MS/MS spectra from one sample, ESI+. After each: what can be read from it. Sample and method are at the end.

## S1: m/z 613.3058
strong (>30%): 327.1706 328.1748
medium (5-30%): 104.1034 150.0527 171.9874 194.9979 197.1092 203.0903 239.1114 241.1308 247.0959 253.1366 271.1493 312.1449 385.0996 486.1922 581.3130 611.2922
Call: Tentative composition C35H41N4O6+. A better scan would help confirm this. Confidence 0.75. Retention 385 s.
Ranked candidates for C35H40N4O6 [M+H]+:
C=CC1=C(C)C(=C(C)c2[nH]c(C(C)c3[nH]c(C=C4NC(=O)C(C)=C4C=C)c(C)c3CCC(=O)O)c(CCC(=O)O)c2C)NC1=O, p=0.10
C=CC1=C(C)C(=Cc2[nH]c(Cc3[nH]c(C=C4NC(=O)C(C)=C4C=C)c(C)c3CCC(=O)OC)c(CCC(=O)OC)c2C)NC1=O, p=0.05
something else, p=0.85
Fragment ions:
486.1922 C29H28NO6+
327.1706 C19H23N2O3+
312.1449 C15H22NO6+
271.1493 C21H19+
203.0903 C9H15O5+

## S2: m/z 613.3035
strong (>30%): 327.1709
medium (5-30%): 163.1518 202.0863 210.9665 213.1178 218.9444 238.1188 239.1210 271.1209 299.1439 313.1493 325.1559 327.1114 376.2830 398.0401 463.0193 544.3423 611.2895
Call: Tentative composition C35H41N4O6+. Confidence 0.57. Retention 387 s.
Fragment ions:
327.1709 C19H23N2O3+
325.1559 C19H21N2O3+
313.1493 C13H21N4O5+
299.1439 C22H19O+
238.1188 C11H16N3O3+
213.1178 C5H17N4O5+
202.0863 C12H12NO2+

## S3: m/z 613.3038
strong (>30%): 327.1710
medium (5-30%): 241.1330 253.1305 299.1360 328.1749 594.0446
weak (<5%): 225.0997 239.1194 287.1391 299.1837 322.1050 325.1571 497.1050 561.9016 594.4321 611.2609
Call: C35H41N4O6+; most likely C35H40N4O6 as [M+H]+. No structure assigned. Class: Tetrapyrroles and derivatives. Confidence 0.76. Retention 390 s.
Ranked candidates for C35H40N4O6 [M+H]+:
C=CC1=C(C)C(=C(C)c2[nH]c(C(C)c3[nH]c(C=C4NC(=O)C(C)=C4C=C)c(C)c3CCC(=O)O)c(CCC(=O)O)c2C)NC1=O, p=0.17
something else, p=0.83
Fragment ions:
327.1710 C19H23N2O3+
299.1360 C12H19N4O5+
287.1391 C16H19N2O3+
253.1305 C11H17N4O3+
241.1330 C15H17N2O+
239.1194 C15H15N2O+

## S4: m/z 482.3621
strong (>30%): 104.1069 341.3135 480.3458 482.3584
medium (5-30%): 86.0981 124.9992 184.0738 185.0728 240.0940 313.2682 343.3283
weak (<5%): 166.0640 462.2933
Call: Ion formula C24H53NO6P+; adduct and structure open. Retention 390 s.

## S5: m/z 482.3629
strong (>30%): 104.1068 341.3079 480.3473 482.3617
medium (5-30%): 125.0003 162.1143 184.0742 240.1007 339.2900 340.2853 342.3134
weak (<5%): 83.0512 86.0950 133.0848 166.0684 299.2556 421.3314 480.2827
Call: Ion formula C24H53NO6P+; adduct and structure open. Retention 391 s.

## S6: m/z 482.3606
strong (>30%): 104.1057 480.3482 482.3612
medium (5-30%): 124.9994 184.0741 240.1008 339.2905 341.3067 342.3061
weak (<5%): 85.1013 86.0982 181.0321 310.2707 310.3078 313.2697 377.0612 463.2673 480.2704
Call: Ion formula C24H53NO6P+; adduct and structure open. Class: Glycerophospholipids. Confidence 1.00. Retention 392 s.
Fragment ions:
482.3612 C24H53NO6P+ precursor
341.3067 C21H41O3+
339.2905 C21H39O3+
184.0741 C5H15NO4P+
124.9994 C2H6O4P+
104.1057 C5H14NO+
85.1013 C6H13+

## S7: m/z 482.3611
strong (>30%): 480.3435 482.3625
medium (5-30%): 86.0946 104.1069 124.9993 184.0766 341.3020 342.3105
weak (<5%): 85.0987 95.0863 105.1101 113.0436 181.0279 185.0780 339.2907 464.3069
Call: Ion formula C24H53NO6P+; adduct and structure open. Retention 393 s.

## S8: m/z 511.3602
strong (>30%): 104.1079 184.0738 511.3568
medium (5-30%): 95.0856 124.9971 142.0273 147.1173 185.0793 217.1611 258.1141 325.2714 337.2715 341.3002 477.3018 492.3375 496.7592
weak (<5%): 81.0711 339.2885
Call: By mass alone: 147.1173 C11H15+, 104.1079 C5H14NO+, 95.0856 C7H11+. Commonly read as 104.1079 (choline), though other structures fit. Tentative formulas, best first: C28H51N2O4S+ (score 0.08, explains 81%). Retention 394 s.

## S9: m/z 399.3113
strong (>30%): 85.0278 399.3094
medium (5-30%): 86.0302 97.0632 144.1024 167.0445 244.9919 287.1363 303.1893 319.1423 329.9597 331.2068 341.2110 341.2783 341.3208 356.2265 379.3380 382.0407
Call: Tentative composition C21H44NaO5+. This ion alone may not settle the call. Confidence 0.69. Retention 394 s.
Fragment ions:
399.3094 C21H44NaO5+ precursor
97.0632 C4H10NaO+
85.0278 C4H5O2+

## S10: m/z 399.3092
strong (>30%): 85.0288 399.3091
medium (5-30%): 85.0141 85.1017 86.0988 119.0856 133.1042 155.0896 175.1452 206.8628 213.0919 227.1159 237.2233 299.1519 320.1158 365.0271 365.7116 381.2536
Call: Tentative composition C21H44NaO5+. This ion alone may not settle the call. Retention 397 s.

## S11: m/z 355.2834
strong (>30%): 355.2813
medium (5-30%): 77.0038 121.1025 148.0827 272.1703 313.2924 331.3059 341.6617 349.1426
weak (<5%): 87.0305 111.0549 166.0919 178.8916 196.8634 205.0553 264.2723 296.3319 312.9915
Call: Tentative composition C21H39O4+. A better scan would help confirm this. Retention 398 s.

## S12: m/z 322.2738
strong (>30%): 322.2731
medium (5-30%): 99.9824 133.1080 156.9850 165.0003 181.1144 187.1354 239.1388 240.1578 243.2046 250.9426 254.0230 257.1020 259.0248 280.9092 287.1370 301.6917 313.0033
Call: Tentative composition C20H36NO2+. A better scan would help confirm this. Retention 399 s.

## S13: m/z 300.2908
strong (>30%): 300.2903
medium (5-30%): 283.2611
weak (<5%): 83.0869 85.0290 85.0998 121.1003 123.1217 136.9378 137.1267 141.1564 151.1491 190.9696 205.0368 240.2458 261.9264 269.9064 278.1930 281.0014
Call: Ion formula C18H38NO2+; adduct and structure open. Retention 399 s.

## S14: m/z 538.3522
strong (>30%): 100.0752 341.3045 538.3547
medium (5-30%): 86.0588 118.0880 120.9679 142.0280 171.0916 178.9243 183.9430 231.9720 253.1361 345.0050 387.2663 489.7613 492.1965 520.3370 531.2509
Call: [M+H]+ of C26H52NO8P; a weak lead is CCCCCCCCCCCCCCCCCC(=O)OCC(O)COP(=O)(O)OCCNC(=O)CC or something close to it. Class: Glycerophospholipids. Confidence 0.68. Retention 401 s.
Ranked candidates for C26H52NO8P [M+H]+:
CCCCCCCCCCCCCCCCCC(=O)OCC(O)COP(=O)(O)OCCNC(=O)CC, p=0.68
something else, p=0.32
Fragment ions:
538.3547 C26H53NO8P+ precursor
520.3370 C26H51NO7P+
387.2663 C21H40O4P+
341.3045 C21H41O3+
120.9679 C2H2O4P+
100.0752 C5H10NO+
86.0588 C4H8NO+

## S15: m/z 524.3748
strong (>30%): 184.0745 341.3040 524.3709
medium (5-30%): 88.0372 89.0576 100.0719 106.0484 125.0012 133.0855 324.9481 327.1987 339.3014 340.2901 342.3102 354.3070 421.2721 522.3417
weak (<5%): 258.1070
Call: Tentative composition C26H55NO7P+. Class: Glycerophospholipids. Confidence 0.59. Retention 402 s.
Fragment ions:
524.3709 C26H55NO7P+ precursor
421.2721 C21H42O6P+
341.3040 C21H41O3+

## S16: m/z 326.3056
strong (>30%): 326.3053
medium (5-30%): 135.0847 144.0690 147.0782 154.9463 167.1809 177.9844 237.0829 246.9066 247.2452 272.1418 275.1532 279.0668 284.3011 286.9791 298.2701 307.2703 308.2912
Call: Ion formula C20H40NO2+; adduct and structure open. Retention 407 s.

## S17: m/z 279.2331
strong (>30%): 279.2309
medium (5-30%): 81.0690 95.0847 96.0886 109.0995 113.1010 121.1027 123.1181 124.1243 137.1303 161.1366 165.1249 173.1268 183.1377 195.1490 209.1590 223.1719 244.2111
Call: Ion formula C18H31O2+; adduct and structure open. Retention 407 s.

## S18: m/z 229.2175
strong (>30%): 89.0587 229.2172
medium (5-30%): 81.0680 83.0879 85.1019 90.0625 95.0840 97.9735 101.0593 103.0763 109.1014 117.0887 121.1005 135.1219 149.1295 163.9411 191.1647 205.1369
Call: C14H29O2+; most likely C14H28O2 as [M+H]+. No structure assigned. Retention 409 s.

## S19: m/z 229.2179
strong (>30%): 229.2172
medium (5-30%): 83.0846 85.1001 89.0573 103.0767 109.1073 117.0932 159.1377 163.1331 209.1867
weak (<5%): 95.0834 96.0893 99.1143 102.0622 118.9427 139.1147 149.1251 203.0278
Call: Tentative composition C14H29O2+. Retention 411 s.

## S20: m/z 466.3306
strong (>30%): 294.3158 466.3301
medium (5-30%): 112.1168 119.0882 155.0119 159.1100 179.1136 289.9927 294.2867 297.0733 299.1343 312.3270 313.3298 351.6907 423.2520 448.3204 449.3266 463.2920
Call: Tentative composition C23H49NO6P+. Retention 411 s.

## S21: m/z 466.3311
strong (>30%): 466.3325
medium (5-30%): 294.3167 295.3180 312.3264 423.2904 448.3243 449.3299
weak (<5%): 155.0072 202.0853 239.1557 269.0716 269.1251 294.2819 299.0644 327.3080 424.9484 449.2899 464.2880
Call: Tentatively the lipid LPE O-18:1 (C23H48NO6P, [M+H]+). Retention 413 s.

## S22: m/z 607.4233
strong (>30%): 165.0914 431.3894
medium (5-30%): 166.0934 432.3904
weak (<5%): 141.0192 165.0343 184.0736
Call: C35H59O8+; most likely C35H58O8 as [M+H]+. No structure assigned. Class: Prenol lipids. Confidence 0.77. Retention 413 s.
Ranked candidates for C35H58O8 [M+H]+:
Cc1c(C)c2c(c(C)c1OC1OC(C(=O)O)C(O)C(O)C1O)CCC(C)(CCCC(C)CCCC(C)CCCC(C)C)O2 (in silico), p=0.20
something else, p=0.80
Fragment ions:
431.3894 C29H51O2+
165.0914 C10H13O2+
141.0192 C6H5O4+

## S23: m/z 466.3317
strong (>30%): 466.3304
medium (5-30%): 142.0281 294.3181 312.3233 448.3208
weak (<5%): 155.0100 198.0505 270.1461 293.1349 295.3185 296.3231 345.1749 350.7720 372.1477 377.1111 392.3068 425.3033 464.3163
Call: Ion formula C23H49NO6P+; adduct and structure open. A better scan would help confirm this. Retention 414 s.

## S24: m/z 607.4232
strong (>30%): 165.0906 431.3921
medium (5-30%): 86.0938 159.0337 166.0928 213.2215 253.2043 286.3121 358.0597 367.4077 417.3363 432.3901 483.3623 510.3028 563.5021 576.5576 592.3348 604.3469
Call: Tentative composition C35H59O8+. Class: Prenol lipids. Confidence 0.82. Retention 415 s.
Fragment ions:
417.3363 C27H45O3+
213.2215 C14H29O+
165.0906 C10H13O2+

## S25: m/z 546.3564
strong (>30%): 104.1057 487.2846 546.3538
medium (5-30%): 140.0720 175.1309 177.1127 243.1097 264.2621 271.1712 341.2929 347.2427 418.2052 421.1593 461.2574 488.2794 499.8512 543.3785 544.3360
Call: Ion formula C26H54NNaO7P+; adduct and structure open. A better scan would help confirm this. Retention 416 s.

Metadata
Species: Homo sapiens
Acquired on: impact
Study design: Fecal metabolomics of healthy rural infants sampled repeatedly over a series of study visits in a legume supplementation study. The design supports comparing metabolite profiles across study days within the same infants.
Sample: material: feces; method: C18 reverse phase, ESI positive, Maxis Impact HD; extract: ethanol-water (9:1); clinical group: healthy; time: day 2
Project: Malawi Legume Study
Keywords: Stool, metabolomics
